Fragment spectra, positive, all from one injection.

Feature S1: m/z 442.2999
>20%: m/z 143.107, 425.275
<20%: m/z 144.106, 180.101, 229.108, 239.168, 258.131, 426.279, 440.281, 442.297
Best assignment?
Likely CCCCCC(=O)OCCOCCOCCOCCOCCOCCOCCO (C20H40O9, [M+NH4]+). Likely class: Fatty Acyls. A better scan would help confirm this. (p = 0.70). Elutes at 4.2 min.
Ranked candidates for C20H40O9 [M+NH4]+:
0.70 CCCCCC(=O)OCCOCCOCCOCCOCCOCCOCCO
0.30 none of these

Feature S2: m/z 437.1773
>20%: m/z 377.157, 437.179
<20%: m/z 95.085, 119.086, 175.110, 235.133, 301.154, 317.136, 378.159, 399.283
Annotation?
Tentative composition C20H30NaO9+. (p = 0.83). Elutes at 4.3 min.

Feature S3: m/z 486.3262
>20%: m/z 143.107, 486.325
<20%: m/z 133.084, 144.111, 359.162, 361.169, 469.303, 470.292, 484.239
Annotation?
Tentative composition C22H48NO10+. Another ion of the same compound would help confirm this. (p = 0.87). Elutes at 4.3 min.

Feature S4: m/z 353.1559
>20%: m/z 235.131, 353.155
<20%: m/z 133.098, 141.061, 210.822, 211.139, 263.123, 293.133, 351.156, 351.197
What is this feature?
Tentative composition C16H26NaO7+. A better scan would help confirm this. (p = 0.86). Elutes at 4.3 min.

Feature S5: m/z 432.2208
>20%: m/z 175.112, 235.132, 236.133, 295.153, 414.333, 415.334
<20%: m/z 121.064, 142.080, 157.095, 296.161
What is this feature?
Tentative composition C20H34NO9+. A better scan would help confirm this. (p = 0.88). Elutes at 4.3 min.

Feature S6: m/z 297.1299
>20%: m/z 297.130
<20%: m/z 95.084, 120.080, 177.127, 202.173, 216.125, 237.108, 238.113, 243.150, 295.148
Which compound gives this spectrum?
Losses from the precursor: C2H4O2 to 237.108. Small ions: 120.080 C8H10N+. Elutes at 4.3 min.

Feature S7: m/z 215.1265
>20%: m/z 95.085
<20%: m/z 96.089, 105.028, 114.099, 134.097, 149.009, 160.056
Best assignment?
C11H19O4+; most likely C11H18O4 as [M+H]+. No structure assigned. A better scan would help confirm this. (p = 0.80). Elutes at 4.3 min.
Ranked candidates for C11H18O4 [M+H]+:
0.08 [2-(acetyloxymethyl)cyclopentyl]methyl acetate, CC(=O)OCC1CCCC1COC(C)=O
0.05 [1-(acetyloxymethyl)cyclopentyl]methyl acetate, CC(=O)OCC1(COC(C)=O)CCCC1
0.03 [(1R,2R)-2-acetyloxycycloheptyl] acetate, CC(=O)OC1CCCCCC1OC(C)=O
0.84 none of these

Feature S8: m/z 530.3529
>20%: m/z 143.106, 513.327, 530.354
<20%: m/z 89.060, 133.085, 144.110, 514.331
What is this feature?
Likely CCCCCC(=O)OCCOCCOCCOCCOCCOCCOCCOCCOCCO (C24H48O11, [M+NH4]+). Likely class: Fatty Acyls. (p = 0.71). Elutes at 4.3 min.
Ranked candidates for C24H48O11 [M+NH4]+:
0.71 CCCCCC(=O)OCCOCCOCCOCCOCCOCCOCCOCCOCCO
0.29 none of these

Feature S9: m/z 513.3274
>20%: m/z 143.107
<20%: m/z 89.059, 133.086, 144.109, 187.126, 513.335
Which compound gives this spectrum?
Tentatively CCCCCC(=O)OCCOCCOCCOCCOCCOCCOCCOCCOCCO (C24H48O11, [M+H]+). (p = 0.61). Elutes at 4.3 min.
Ranked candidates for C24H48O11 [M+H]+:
0.61 CCCCCC(=O)OCCOCCOCCOCCOCCOCCOCCOCCOCCO
0.39 none of these

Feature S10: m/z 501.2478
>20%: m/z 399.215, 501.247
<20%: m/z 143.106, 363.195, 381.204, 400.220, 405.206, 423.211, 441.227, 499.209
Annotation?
Tentative composition C28H37O8+. (p = 0.74). Elutes at 4.3 min.

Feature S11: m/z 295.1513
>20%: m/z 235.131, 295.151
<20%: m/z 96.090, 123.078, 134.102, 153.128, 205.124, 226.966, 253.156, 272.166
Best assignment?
The ion is C14H24NaO5+. A better scan would help confirm this. Elutes at 4.3 min.

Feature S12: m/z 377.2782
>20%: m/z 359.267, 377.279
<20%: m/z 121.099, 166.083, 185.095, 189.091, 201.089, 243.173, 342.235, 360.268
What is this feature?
Tentative composition C22H37N2O3+. A better scan would help confirm this. (p = 0.78). Elutes at 4.3 min.
Ranked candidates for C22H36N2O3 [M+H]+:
0.14 CC(=NO)C1CCC2C3CCC4CC(=NO)CCC4(C)C3C(C)(O)CC12C
0.86 none of these

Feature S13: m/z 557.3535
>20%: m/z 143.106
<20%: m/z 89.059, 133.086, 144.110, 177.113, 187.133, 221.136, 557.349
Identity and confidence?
Assigned ions: 143.106 C8H15O2+, 133.086 C6H13O3+, 89.059 C4H9O2+. Likely CCCCCC(=O)OCCOCCOCCOCCOCCOCCOCCOCCOCCOCCO (C26H52O12, [M+H]+). Likely class: Fatty Acyls. (p = 0.72). Elutes at 4.4 min.
Ranked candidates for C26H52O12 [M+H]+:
0.72 CCCCCC(=O)OCCOCCOCCOCCOCCOCCOCCOCCOCCOCCO
0.28 none of these

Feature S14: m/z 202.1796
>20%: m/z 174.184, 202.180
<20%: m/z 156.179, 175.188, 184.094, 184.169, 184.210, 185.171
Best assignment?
C11H24NO2+; most likely C11H23NO2 as [M+H]+. No structure assigned. A better scan would help confirm this. (p = 0.82). Elutes at 4.4 min.

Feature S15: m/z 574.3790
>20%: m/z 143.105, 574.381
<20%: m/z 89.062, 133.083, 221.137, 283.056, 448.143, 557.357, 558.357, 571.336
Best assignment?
The ion is C26H56NO12+. A better scan would help confirm this. (p = 0.94). Elutes at 4.4 min.

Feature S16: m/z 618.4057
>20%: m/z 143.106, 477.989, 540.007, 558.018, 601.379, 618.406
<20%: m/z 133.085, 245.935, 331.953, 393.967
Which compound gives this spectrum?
Assigned ions: 601.379 C28H57O13+, 143.106 C8H15O2+, 133.085 C6H13O3+. C28H60NO13+; most likely C28H56O13 as [M+NH4]+. No structure assigned. Elutes at 4.4 min.

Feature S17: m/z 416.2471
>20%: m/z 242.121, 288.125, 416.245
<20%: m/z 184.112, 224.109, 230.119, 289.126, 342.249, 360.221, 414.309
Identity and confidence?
Candidate ion formulas, none certain: C21H38NO5S+, score 0.20. Elutes at 4.4 min.

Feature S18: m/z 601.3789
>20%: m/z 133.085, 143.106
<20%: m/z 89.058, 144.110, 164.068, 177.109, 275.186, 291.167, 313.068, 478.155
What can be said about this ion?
Tentative composition C28H57O13+. (p = 0.82). Elutes at 4.4 min.

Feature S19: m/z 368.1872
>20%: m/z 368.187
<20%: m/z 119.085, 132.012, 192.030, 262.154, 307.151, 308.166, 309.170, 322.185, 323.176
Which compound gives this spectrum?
Tentative composition C19H30NO4S+. A better scan would help confirm this. Elutes at 4.4 min.

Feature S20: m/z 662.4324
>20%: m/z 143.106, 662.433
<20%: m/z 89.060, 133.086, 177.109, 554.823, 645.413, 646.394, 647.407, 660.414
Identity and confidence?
Tentative composition C30H64NO14+. (p = 0.89). Elutes at 4.4 min.

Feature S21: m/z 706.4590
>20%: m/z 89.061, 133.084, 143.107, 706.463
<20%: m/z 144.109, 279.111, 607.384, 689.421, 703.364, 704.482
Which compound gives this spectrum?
Small ions: 89.061 C4H9O2+. Elutes at 4.5 min.

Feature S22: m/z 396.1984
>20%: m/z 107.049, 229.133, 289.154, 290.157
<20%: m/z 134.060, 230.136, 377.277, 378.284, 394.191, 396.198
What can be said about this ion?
Tentative composition C18H31NNaO7+. Another ion of the same compound would help confirm this. Elutes at 4.5 min.

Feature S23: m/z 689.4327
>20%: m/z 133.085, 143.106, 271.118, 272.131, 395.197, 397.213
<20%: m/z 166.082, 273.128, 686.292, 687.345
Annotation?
Tentative composition C32H65O15+. Another ion of the same compound would help confirm this. Elutes at 4.5 min.

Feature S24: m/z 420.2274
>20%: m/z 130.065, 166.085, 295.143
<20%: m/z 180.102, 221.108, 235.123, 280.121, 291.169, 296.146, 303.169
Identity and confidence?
Tentative composition C25H30N3O3+. (p = 0.61). Elutes at 4.5 min.

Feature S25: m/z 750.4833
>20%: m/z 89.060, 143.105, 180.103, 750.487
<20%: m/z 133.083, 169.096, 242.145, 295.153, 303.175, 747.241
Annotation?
Tentative composition C34H72NO16+. A better scan would help confirm this. Elutes at 4.5 min.

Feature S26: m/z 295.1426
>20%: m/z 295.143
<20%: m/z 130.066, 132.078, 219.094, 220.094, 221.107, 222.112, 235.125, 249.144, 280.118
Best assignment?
Fragments: 221.107 C15H13N2+, 130.066 C9H8N+. Tentative composition C18H19N2O2+. Elutes at 4.5 min.

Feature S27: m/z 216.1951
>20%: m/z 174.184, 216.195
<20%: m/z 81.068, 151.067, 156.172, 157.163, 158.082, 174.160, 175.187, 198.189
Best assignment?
C12H26NO2+; most likely C12H25NO2 as [M+H]+. No structure assigned. A better scan would help confirm this. (p = 0.91). Elutes at 4.5 min.
Ranked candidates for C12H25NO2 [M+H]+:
0.09 CC(=O)NCCCCCCCCCCO (in silico)
0.05 CCCCCCCCN(CCO)C(C)=O (in silico)
0.86 none of these

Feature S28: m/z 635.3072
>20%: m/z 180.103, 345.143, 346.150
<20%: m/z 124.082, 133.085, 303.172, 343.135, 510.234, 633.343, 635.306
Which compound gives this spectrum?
Tentative composition C34H43N4O8+. The call may need more than this one scan. (p = 0.52). Elutes at 4.5 min.

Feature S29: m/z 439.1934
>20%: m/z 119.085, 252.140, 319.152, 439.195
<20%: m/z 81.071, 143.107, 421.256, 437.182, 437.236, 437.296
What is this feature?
The ion is C20H32NaO9+. A better scan would help confirm this. Elutes at 4.6 min.

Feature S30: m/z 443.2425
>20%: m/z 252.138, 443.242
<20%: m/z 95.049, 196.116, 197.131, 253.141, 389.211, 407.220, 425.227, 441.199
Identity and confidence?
Assigned ions: 407.220 C26H31O4+, 197.131 C15H17+, 95.049 C6H7O+. Tentative composition C26H35O6+. Elutes at 4.6 min.

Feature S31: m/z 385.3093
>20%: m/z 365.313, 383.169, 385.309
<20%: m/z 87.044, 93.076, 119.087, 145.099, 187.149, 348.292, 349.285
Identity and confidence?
Tentative composition C26H41O2+. A better scan would help confirm this. Elutes at 4.6 min.

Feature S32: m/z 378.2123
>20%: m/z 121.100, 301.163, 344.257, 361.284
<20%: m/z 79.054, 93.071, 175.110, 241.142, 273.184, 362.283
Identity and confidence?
Tentative composition C17H32NO8+. A better scan would help confirm this. Some main peaks are unassigned, so the spectrum may be mixed. Elutes at 4.6 min.

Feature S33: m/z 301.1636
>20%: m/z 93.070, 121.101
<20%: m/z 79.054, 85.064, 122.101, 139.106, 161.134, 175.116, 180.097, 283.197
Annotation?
Fragments: 121.101 C9H13+, 93.070 C7H9+. C15H25O6+; most likely C15H24O6 as [M+H]+. No structure assigned. (p = 0.77). Elutes at 4.6 min.

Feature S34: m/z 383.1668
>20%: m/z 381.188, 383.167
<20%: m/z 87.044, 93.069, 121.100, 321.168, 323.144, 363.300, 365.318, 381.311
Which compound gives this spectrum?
C17H28NaO8+; most likely C17H28O8 as [M+Na]+. No structure assigned. Elutes at 4.6 min.

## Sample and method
Organism or sample type: Homo sapiens
MS platform: maXis impact HD
Study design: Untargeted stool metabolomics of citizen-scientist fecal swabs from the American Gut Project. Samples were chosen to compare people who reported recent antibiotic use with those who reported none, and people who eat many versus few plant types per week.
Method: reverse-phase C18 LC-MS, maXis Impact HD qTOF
Material: stool (fecal swab)
Extract: 90% ethanol-water
Title: American Gut Phase 1 - Metabolomics
Tags: human, stool, fecal, metabolome
